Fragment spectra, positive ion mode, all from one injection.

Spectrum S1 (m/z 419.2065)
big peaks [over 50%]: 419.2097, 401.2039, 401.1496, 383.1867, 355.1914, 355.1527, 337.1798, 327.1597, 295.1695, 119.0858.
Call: Ion C23H31O7+, likely [M+H]+ of C23H30O7; structure open. tR 6.5 min.
Peaks:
  119.0858: C9H11+
  295.1695: C20H23O2+ (loss of C3H8O5)
  327.1597: C20H23O4+ (loss of C3H8O3)
  337.1798: C22H25O3+ (loss of CH6O4)
  355.1914: C22H27O4+ (loss of CH2O2 + H2O)
  383.1867: C23H27O5+ (loss of 2 H2O)
  419.2097: precursor

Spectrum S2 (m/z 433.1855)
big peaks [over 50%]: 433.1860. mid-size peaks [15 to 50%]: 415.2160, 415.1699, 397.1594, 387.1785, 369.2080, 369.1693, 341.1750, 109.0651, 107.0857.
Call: Ion C23H29O8+, likely [M+H]+ of C23H28O8; structure open. tR 6.5 min.
Peaks:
  107.0857: C8H11+
  109.0651: C7H9O+
  341.1750: C21H25O4+ (loss of C2H4O4)
  369.1693: C22H25O5+ (loss of CH2O2 + H2O)
  433.1860: precursor

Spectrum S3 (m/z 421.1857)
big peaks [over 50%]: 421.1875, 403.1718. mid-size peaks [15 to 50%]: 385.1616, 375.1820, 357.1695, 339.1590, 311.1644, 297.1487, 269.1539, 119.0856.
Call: Ion C22H29O8+, likely [M+H]+ of C22H28O8; structure open. tR 6.5 min.
Candidates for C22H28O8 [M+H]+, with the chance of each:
  CC1CC12C(=O)C1=C(C(=O)C2O)C2(C)CCCC(C)(CC(=O)O)C2C(O)C1OC=O, p=0.10
  other, p=0.90
Peaks:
  119.0856: C9H11+
  269.1539: C18H21O2+ (loss of C4H8O6)
  297.1487: C19H21O3+ (loss of C3H8O5)
  311.1644: C20H23O3+ (loss of C2H6O5)
  339.1590: C21H23O4+ (loss of CH6O4)
  357.1695: C21H25O5+ (loss of CH2O2 + H2O)
  421.1875: precursor

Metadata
Source given for the study: environmental samples
Acquired on: Q Exactive
Preparation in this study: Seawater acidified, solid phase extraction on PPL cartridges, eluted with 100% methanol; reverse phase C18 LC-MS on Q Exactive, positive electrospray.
This injection: setting: AMZ; extract: solid phase extraction (PPL), methanol; latitude and longitude as deposited: 18.50 N, 108.50 W; method: C18 reverse phase, Q Exactive, positive ESI; material: dissolved organic matter from seawater (PPL extract)
Project: Lab ETNP 2017 and 2018
Keywords: DOM, marine metabolomes
